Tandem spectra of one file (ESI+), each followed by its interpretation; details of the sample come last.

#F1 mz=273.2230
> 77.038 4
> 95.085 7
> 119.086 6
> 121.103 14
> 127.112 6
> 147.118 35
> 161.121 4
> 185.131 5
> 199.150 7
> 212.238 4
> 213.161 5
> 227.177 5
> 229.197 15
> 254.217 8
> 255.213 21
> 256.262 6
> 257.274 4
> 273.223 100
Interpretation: Tentative composition C19H29O+. Eluted at 4.7 min.
Assigned peaks: 77.038 C6H5+ loss of C13H24O; 95.085 C7H11+ loss of C12H18O; 119.086 C9H11+ loss of C10H18O; 127.112 C8H15O+ loss of C11H14; 147.118 C11H15+ loss of C8H14O; 185.131 C14H17+ loss of C5H12O; 199.150 C15H19+ loss of C4H10O; 213.161 C16H21+ loss of C3H8O; 227.177 C17H23+ loss of C2H6O; 229.197 C17H25+ loss of C2H4O; 273.223 C19H29O+ (precursor)

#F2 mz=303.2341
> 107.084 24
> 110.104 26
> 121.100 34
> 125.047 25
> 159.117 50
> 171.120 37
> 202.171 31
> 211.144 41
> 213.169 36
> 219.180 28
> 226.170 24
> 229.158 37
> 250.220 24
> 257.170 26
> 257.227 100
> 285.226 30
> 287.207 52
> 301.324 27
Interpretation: Tentative composition C20H31O2+. Much of the strong signal is not assigned to this ion. Eluted at 4.9 min.

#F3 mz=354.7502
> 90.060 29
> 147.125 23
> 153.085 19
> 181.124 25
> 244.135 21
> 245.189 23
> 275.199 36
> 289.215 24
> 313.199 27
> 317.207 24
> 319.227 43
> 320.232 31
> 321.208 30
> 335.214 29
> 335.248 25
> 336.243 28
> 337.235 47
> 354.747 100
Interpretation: By mass alone: 147.125 C5H15N4O+. No formula scored well. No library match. Eluted at 5.0 min.

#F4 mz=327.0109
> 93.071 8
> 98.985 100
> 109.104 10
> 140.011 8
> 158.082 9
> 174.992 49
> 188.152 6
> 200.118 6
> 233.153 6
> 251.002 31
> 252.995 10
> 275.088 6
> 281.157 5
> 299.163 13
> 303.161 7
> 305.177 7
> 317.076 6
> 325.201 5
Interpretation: Tentative composition C9H19Cl3O4P+. Eluted at 5.0 min.

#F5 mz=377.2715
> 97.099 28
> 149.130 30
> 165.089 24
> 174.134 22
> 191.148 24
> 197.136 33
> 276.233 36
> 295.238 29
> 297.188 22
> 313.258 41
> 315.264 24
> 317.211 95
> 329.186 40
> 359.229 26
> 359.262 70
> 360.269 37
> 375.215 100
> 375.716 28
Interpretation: Neutral losses: H2O to 359.262, CH2O2 + H2O to 313.258. No formula scored well. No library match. Eluted at 5.1 min.

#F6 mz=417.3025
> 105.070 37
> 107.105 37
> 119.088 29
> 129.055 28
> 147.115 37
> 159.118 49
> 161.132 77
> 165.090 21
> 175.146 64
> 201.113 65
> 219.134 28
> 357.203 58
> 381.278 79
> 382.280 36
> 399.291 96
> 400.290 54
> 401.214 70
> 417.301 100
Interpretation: Neutral losses: H2O to 399.291, 2 H2O to 381.278. No formula scored well. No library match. Eluted at 5.1 min.

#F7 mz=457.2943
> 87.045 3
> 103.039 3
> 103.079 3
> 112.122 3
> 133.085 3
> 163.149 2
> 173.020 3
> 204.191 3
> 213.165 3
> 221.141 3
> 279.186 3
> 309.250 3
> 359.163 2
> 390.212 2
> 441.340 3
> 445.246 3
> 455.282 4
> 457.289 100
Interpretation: Tentative composition C26H42NaO5+. Another ion of the same compound would help confirm this. Eluted at 5.1 min.

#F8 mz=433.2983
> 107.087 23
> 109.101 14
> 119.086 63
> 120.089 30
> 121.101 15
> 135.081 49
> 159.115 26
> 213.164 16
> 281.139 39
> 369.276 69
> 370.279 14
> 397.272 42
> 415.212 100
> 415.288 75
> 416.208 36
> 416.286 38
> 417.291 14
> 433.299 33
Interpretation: Neutral losses: H2O to 415.288. By mass alone: 107.087 C8H11+. No formula scored well. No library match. Eluted at 5.3 min.

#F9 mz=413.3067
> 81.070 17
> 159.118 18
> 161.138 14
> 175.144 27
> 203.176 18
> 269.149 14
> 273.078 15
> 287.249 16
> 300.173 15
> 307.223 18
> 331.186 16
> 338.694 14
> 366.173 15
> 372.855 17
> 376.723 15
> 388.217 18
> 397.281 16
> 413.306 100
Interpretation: Tentative composition C27H41O3+. This scan alone may not settle the call. Much of the strong signal is not assigned to this ion. Eluted at 5.4 min.

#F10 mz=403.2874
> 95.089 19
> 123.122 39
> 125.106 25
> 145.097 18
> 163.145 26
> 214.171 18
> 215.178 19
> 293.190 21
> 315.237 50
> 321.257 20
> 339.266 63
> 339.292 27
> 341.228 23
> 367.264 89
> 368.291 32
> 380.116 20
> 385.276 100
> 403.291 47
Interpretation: Neutral losses: H2O to 385.276, 2 H2O to 367.264. No formula scored well. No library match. Eluted at 5.5 min.

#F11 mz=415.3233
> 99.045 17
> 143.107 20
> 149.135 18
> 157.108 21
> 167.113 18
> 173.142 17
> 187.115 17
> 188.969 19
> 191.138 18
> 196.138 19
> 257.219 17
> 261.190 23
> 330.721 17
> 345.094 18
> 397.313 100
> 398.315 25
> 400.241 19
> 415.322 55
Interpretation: Tentative composition C27H43O3+. This scan alone may not settle the call. Much of the strong signal is not assigned to this ion. Eluted at 5.5 min.

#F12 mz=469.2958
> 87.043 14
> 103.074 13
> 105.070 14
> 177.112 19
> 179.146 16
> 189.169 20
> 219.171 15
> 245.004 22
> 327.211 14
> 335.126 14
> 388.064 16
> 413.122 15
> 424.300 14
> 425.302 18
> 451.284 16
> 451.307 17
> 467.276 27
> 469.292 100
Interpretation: Tentative composition C29H41O5+. Eluted at 5.5 min.

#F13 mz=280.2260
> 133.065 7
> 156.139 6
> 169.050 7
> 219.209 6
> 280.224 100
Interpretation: Ion formula C15H31NNaO2+; adduct and structure open. Another ion of the same compound would help confirm this. Eluted at 5.5 min.

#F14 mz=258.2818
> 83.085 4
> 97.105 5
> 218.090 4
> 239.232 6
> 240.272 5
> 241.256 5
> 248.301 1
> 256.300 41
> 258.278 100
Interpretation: Tentative composition C16H36NO+. This scan alone may not settle the call. Eluted at 5.8 min.

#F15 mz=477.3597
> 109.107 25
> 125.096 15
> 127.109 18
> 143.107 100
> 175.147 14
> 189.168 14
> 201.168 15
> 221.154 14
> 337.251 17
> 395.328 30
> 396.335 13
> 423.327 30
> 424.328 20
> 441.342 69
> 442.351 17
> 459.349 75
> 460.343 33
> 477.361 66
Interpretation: Tentative composition C29H49O5+. Eluted at 5.9 min.
Assigned peaks: 125.096 C8H13O+; 143.107 C8H15O2+; 175.147 C13H19+; 221.154 C14H21O2+; 395.328 C28H43O+ loss of CH6O4; 423.327 C29H43O2+ loss of 3 H2O; 459.349 C29H47O4+ loss of H2O; 477.361 C29H49O5+ (precursor)

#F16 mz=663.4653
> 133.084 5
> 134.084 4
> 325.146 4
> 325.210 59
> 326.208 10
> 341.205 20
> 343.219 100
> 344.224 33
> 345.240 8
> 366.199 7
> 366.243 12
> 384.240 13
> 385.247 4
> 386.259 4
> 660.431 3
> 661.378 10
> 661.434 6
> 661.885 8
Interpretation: Tentative composition C40H64NaO6+. Eluted at 6.3 min.

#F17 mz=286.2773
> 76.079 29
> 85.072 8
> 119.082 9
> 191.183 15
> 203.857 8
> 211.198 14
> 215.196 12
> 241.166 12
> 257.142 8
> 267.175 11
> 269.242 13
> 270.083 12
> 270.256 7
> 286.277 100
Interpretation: Tentative composition C17H36NO2+. This scan alone may not settle the call. Eluted at 6.3 min.

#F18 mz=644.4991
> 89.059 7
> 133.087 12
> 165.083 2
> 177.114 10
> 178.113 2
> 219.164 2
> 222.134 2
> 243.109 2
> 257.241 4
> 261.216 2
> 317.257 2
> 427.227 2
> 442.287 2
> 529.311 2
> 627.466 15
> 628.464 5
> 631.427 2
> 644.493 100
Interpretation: Tentative composition C32H70NO11+. This scan alone may not settle the call. Eluted at 6.6 min.
Assigned peaks: 89.059 C4H9O2+; 133.087 C6H13O3+; 177.114 C8H17O4+; 222.134 C9H20NO5+; 627.466 C32H67O11+ loss of NH3; 628.464 C31H66NO11+ loss of CH4; 644.493 C32H70NO11+ (precursor)

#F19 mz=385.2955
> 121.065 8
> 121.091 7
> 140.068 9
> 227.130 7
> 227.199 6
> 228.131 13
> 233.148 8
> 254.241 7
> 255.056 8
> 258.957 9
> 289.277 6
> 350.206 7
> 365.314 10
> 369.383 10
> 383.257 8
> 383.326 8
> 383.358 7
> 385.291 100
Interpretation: Ion formula C20H42NaO5+; adduct and structure open. Another ion of the same compound would help confirm this. Eluted at 6.8 min.

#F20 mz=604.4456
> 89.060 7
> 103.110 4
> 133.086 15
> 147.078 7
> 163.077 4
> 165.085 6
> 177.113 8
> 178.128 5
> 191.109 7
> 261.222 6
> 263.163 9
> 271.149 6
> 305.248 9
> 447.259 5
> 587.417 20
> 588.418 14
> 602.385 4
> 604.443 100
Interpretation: Neutral losses: NH3 to 587.417. By mass alone: 103.110 C6H15O+, 89.060 C4H9O2+. No formula scored well. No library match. Eluted at 6.8 min.

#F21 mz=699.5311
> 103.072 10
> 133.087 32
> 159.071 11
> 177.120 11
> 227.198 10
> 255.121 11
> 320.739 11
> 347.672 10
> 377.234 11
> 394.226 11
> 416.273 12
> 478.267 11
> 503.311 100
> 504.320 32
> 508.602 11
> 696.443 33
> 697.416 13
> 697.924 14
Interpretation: Tentative composition C36H75O12+. Another ion of the same compound would help confirm this. Much of the strong signal is not assigned to this ion. Eluted at 7.2 min.

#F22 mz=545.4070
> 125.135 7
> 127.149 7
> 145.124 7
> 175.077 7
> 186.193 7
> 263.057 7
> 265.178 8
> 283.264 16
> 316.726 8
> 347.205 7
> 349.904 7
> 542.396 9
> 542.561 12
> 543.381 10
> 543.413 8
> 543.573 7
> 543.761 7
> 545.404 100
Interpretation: Tentative composition C28H58NaO8+. Another ion of the same compound would help confirm this. Eluted at 7.4 min.

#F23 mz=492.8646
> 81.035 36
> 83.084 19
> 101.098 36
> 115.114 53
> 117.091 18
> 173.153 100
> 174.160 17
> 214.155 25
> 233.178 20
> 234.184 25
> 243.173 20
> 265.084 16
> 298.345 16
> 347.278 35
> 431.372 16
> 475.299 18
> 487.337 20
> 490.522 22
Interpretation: By mass alone: 174.160 C8H20N3O+, 101.098 C6H13O+, 83.084 C6H11+, 81.035 C5H5O+. No formula scored well. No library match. Eluted at 8.1 min.

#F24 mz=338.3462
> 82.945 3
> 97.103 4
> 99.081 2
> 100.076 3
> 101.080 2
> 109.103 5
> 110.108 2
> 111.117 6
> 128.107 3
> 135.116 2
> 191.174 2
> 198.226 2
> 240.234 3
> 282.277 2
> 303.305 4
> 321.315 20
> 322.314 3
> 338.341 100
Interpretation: By mass alone: 111.117 C8H15+. No formula scored well. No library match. Eluted at 8.3 min.

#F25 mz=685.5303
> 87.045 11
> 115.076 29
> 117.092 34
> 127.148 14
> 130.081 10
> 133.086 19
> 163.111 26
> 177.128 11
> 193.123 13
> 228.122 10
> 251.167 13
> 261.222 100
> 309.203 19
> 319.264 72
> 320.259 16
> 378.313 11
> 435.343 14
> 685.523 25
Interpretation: By mass alone: 127.148 C9H19+, 87.045 C4H7O2+. No formula scored well. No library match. Eluted at 8.6 min.

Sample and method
Sample origin: Homo sapiens
Mass spectrometer: maXis
Study design: Skin swab extracts from human subjects, including lesions, were analysed by LC-MS/MS for untargeted metabolomics. Swabs were arranged on two plates, with blanks, pooled QCs, saline and lotion controls.
Preparation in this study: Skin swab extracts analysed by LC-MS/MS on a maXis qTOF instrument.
Material: skin swab extract
Data set: skin swabs
Keywords: skin swabs, lesions
